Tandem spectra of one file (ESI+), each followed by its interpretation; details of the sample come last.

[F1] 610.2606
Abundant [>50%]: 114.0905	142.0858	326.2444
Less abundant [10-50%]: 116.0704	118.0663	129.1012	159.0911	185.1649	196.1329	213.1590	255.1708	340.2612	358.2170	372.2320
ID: Small ions: 116.0704 C5H10NO2+. No formula scored well. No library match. Eluted at 467 s.

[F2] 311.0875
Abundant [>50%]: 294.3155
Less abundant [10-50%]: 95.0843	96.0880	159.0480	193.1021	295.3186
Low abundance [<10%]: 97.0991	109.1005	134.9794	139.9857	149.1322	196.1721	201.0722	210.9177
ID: Small ions: 97.0991 C7H13+. No formula scored well. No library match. Eluted at 631 s.

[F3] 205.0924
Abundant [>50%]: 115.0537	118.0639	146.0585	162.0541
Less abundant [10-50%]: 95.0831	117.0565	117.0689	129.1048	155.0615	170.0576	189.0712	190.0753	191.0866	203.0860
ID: No formula scored well. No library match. Eluted at 396 s.

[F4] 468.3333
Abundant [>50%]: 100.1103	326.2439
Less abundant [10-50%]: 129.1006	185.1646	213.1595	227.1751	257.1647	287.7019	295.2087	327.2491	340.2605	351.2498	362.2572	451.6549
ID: Small ions: 100.1103 C6H14N+. No formula scored well. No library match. Eluted at 560 s.

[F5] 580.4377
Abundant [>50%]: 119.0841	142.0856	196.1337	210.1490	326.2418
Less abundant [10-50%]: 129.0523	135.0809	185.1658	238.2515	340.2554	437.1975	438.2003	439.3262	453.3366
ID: No formula scored well. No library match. Eluted at 543 s.

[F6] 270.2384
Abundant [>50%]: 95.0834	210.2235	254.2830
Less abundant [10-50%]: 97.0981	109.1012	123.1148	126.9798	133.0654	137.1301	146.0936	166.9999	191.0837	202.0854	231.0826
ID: No formula scored well. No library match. Eluted at 583 s.

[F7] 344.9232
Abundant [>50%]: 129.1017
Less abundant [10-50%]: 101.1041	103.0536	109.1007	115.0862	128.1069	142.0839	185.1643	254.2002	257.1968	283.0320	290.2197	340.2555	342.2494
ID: Small ions: 115.0862 C5H11N2O+. No formula scored well. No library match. Eluted at 367 s.

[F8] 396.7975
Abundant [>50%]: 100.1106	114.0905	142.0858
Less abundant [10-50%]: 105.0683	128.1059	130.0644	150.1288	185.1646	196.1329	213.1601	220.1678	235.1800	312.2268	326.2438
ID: Small ions: 100.1106 C6H14N+. No formula scored well. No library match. Eluted at 518 s.

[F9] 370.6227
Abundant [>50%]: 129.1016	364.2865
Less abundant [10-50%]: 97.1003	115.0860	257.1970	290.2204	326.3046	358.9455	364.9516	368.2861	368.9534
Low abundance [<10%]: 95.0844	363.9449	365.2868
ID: Small ions: 115.0860 C5H11N2O+, 97.1003 C7H13+. No formula scored well. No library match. Eluted at 385 s.

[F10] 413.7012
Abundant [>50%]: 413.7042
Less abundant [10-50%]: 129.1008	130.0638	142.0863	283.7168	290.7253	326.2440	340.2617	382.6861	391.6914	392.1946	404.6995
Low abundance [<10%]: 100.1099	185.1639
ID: Small ions: 100.1099 C6H14N+. No formula scored well. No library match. Eluted at 485 s.

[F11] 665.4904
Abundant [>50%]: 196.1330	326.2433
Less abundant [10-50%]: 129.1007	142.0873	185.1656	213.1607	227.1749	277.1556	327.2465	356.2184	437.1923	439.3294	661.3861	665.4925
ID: Small ions: 142.0873 C7H12NO2+. No formula scored well. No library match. Eluted at 548 s.

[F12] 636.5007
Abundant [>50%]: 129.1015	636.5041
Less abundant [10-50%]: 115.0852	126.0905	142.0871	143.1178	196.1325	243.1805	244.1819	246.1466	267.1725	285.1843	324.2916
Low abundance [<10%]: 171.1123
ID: Small ions: 142.0871 C7H12NO2+, 115.0852 C5H11N2O+. No formula scored well. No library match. Eluted at 594 s.

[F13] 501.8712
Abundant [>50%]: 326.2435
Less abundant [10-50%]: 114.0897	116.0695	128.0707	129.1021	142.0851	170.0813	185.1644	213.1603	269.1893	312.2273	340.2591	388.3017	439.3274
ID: Small ions: 116.0695 C5H10NO2+. No formula scored well. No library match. Eluted at 420 s.

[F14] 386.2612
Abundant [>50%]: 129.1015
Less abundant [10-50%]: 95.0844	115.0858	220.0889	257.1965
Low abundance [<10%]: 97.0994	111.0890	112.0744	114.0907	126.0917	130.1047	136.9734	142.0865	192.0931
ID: Small ions: 115.0858 C5H11N2O+, 97.0994 C7H13+. Tentative formulas, best first: C19H36N3O5+ (score 0.13, explains 88%). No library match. Eluted at 388 s.

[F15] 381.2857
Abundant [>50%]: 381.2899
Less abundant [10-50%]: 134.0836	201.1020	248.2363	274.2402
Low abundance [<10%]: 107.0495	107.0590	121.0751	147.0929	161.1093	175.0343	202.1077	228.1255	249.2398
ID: No formula scored well. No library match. Eluted at 794 s.

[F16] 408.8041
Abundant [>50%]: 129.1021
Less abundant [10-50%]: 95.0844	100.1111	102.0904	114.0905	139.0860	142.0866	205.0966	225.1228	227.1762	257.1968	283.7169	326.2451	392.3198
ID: Small ions: 100.1111 C6H14N+. No formula scored well. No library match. Eluted at 442 s.

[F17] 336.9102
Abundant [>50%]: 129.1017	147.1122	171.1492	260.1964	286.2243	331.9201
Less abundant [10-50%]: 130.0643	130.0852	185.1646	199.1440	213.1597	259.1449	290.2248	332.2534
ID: No formula scored well. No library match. Eluted at 367 s.

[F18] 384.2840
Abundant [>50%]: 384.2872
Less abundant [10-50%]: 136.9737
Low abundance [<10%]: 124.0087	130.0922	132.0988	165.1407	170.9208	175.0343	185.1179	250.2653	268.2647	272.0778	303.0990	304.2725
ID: Ion formula C23H39NNaO2+; adduct and structure open. This ion alone may not settle the call. Eluted at 719 s.

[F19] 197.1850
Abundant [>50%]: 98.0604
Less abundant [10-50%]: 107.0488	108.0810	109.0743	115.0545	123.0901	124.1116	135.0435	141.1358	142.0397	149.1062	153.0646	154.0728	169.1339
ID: No formula scored well. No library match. Eluted at 636 s.

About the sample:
Organism: Photorhabdus or Xenorhabdus
Instrument: impact
Preparation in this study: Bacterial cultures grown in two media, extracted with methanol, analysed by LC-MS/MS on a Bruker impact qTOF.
Material: bacterial culture extract
Method: Bruker impact qTOF LC-MS/MS
Extract: methanol
Study: PhotoXeno Thai screen
Repository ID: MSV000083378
